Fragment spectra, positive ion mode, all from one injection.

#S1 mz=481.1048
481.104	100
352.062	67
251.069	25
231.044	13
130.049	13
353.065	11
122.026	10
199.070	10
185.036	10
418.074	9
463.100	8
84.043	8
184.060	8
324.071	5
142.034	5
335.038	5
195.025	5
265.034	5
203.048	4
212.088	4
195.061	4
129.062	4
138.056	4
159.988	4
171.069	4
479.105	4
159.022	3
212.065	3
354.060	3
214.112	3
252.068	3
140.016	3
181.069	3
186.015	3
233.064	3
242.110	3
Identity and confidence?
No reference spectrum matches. Tentative formulas, best first: C20H21N2O12+ (90% of fragment height). Neutral losses: C5H7NO3 to 352.062. Fragments with one fitting formula: 130.049 C5H8NO3+. Observed at 0.6 min.

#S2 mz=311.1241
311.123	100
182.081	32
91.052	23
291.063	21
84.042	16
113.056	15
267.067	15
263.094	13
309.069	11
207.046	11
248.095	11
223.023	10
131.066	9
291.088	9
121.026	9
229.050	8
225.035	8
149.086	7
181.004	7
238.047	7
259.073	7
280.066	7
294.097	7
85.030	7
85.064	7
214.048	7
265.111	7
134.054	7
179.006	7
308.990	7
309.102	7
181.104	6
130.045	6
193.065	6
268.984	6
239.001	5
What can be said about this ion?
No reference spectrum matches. No formula scored well. Neutral losses: NH3 to 294.097, C5H7NO3 to 182.081. Observed at 0.6 min.

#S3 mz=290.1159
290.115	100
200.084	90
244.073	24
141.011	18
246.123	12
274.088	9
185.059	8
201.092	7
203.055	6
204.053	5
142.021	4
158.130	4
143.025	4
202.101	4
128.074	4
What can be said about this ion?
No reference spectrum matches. Tentative formulas, best first: C11H20N3O4S+ (71% of fragment height). Neutral losses: C2H6O to 244.073. Observed at 0.6 min.

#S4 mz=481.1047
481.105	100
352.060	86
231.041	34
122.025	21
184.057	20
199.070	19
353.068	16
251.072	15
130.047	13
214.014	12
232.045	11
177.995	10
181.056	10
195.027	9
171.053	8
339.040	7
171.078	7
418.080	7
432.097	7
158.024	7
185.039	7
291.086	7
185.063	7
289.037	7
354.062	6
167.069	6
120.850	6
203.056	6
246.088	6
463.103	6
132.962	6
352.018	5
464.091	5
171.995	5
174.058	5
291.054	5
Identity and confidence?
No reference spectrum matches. No formula scored well. Neutral losses: C5H7NO3 to 352.060. Observed at 0.7 min.

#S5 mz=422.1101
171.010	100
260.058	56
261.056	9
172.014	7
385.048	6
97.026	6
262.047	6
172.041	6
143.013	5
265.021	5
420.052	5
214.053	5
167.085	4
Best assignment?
Ion C16H24NO10S+, likely [M+H]+ of C16H23NO10S; structure open. Observed at 0.7 min.
Peak formulas, by exact mass: 167.085 C13H11+; 171.010 C7H7O3S+; 172.041 C7H10NO2S+; 261.056 C14H13O3S+; 265.021 C5H13O10S+

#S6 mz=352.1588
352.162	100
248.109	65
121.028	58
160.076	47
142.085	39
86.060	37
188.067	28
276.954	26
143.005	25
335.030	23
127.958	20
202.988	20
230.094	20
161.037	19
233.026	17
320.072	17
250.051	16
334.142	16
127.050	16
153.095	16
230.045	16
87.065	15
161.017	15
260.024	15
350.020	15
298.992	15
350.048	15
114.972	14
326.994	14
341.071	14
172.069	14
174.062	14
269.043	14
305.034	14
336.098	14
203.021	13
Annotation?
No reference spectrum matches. No formula scored well. Fragments with one fitting formula: 172.069 C6H10N3O3+, 86.060 C4H8NO+. Observed at 0.7 min.

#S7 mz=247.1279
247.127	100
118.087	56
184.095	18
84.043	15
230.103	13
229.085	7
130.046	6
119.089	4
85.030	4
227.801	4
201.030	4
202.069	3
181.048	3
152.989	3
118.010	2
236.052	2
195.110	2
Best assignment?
Ion C10H19N2O5+, likely [M+H]+ of C10H18N2O5; structure open. A better scan would help confirm this. Observed at 0.7 min.
Peak formulas, by exact mass: 84.043 C4H6NO+; 118.087 C5H12NO2+; 184.095 C9H14NO3+; 202.069 C8H12NO5+; 247.127 C10H19N2O5+ (precursor)
Structure candidates for C10H18N2O5 [M+H]+, most likely first: 31% gamma-glutamylvaline, CC(C)C(NC(=O)CCC(N)C(=O)O)C(=O)O; 15% 2-amino-5-[[(1S)-1-carboxybutyl]amino]-5-oxopentanoic acid, CCCC(NC(=O)CCC(N)C(=O)O)C(=O)O; 54% something else

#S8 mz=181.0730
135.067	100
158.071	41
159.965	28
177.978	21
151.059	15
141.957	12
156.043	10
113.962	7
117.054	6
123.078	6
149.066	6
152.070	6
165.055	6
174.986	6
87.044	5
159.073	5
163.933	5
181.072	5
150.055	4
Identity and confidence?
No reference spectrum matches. No formula scored well. Neutral losses: CH2O2 to 135.067. Fragments with one fitting formula: 87.044 C4H7O2+. Observed at 0.7 min.

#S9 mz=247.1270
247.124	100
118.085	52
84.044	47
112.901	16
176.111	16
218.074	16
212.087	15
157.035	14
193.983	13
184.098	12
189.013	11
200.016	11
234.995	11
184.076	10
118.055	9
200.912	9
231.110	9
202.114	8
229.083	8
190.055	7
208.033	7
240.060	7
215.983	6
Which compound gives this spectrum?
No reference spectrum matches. No formula scored well. Neutral losses: C5H7NO3 to 118.085. Fragments with one fitting formula: 118.085 C5H12NO2+, 84.044 C4H6NO+. Often a marker: 84.044 (glutamate or glutamine fragment); isomers are possible. Observed at 0.8 min.

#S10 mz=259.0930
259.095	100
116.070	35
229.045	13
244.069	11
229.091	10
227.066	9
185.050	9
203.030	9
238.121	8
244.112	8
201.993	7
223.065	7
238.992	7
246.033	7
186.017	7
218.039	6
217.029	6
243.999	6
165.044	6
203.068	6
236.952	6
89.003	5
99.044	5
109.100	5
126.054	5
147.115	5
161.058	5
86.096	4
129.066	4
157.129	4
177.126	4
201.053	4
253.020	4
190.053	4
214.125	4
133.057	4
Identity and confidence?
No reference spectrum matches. No formula scored well. Neutral losses: CH4O to 227.066, C4H8 to 203.030. Fragments with one fitting formula: 116.070 C5H10NO2+, 86.096 C5H12N+. Observed at 0.8 min.

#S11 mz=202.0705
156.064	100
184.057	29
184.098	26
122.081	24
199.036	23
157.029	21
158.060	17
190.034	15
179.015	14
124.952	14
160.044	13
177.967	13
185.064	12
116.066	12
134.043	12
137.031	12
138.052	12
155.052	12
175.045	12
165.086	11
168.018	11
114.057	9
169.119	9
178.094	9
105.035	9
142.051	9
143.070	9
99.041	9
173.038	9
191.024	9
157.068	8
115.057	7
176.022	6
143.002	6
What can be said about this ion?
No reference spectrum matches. Tentative formulas, best first: C8H12NO5+ (34% of fragment height). If right, neutral C8H11NO5, [M+H]+. Under C8H12NO5+: main product ions: 156.064 C7H10NO3+, 143.070 C7H11O3+, 134.043 C4H8NO4+. Neutral losses: CH2O2 to 156.064. Observed at 0.8 min.

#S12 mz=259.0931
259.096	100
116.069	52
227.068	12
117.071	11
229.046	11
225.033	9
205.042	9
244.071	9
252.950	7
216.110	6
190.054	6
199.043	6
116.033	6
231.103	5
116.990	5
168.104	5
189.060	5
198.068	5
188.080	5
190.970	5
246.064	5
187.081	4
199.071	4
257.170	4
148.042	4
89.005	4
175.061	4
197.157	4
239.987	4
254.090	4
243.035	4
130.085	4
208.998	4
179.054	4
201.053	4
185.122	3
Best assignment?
Composition C15H15O4+; not identified further. A better scan would help confirm this. Observed at 0.8 min.

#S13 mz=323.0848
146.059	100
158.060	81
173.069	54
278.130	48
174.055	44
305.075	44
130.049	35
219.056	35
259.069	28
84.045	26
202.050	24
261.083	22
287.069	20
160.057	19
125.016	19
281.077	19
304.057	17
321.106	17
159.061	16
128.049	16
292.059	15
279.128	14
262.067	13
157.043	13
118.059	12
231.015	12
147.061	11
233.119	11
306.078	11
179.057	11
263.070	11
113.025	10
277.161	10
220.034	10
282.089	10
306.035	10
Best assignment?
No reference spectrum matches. No formula scored well. Neutral losses: H2O to 305.075, CH2O2 + H2O to 259.069. Fragments with one fitting formula: 130.049 C5H8NO3+, 128.049 C9H6N+, 84.045 C4H6NO+. Often a marker: 84.045 (glutamate or glutamine fragment); isomers are possible. Observed at 0.8 min.

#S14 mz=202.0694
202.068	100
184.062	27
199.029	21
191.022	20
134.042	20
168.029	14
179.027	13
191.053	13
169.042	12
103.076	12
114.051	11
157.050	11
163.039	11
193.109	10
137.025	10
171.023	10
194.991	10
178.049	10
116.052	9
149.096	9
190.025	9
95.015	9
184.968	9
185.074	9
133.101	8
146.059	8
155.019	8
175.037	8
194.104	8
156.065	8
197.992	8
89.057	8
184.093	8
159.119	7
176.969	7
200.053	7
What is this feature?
Composition C8H12NO5+; not identified further. A better scan would help confirm this. Observed at 0.9 min.

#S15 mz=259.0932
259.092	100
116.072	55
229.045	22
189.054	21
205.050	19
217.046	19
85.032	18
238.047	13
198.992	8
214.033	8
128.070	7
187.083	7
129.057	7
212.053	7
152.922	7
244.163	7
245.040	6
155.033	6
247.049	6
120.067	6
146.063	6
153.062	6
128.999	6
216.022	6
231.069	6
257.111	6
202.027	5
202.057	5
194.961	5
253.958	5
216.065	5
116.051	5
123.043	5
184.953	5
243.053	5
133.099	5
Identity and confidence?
Composition C15H15O4+; not identified further. A better scan would help confirm this. Observed at 0.9 min.

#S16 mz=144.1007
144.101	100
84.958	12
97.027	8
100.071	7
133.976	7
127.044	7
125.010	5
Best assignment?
Best ion formula, uncertain: C7H14NO2+. A better scan would help confirm this. Observed at 0.9 min.

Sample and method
Species: Citrus sinensis
Mass spectrometer: maXis 4G
Preparation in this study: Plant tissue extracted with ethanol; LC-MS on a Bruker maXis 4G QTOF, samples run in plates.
Run details: material: Leaf; hlb disease rating: 5; genotype: rootstock: Swingle; strain: Valencia
Study: UCR citrus Valencia Citron 2D leaf mapping
Tags: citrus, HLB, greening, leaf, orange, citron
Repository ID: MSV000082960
